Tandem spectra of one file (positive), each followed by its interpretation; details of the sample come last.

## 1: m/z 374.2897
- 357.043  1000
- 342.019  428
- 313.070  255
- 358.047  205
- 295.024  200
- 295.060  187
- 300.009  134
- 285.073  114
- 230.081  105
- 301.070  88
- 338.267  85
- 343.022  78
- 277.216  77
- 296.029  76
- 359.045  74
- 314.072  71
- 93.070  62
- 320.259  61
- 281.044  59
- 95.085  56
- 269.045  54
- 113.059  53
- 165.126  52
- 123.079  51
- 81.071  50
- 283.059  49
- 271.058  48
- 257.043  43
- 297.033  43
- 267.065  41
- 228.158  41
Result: Ion formula probably C20H40NO5+. Some main peaks are unassigned, so the spectrum may be mixed. RT 3.8 min.

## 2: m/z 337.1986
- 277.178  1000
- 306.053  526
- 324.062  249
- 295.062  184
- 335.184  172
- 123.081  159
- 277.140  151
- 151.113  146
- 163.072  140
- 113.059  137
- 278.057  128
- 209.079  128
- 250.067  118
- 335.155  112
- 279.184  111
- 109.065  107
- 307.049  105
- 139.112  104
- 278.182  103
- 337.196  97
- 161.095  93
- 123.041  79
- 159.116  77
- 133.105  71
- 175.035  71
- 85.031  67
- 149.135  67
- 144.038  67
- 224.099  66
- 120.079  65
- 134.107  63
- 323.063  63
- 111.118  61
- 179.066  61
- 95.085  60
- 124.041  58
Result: Ion formula probably C17H30NaO5+. RT 3.9 min.

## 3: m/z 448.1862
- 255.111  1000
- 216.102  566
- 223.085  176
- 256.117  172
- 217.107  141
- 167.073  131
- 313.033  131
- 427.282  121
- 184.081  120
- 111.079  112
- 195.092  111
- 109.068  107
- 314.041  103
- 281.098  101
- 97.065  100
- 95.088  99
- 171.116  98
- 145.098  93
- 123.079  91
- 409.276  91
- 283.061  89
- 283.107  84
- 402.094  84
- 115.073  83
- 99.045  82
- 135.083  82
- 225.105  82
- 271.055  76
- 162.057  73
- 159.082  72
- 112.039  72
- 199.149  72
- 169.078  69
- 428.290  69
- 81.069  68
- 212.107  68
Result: Ion formula probably C25H26N3O5+. RT 3.8 min.

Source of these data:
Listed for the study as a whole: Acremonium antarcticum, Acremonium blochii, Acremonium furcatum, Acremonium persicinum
Instrument: impact HD
Preparation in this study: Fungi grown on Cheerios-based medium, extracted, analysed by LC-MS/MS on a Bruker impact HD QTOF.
Method: LC-MS/MS, Bruker impact HD
Medium: Cheerios-based medium
Project: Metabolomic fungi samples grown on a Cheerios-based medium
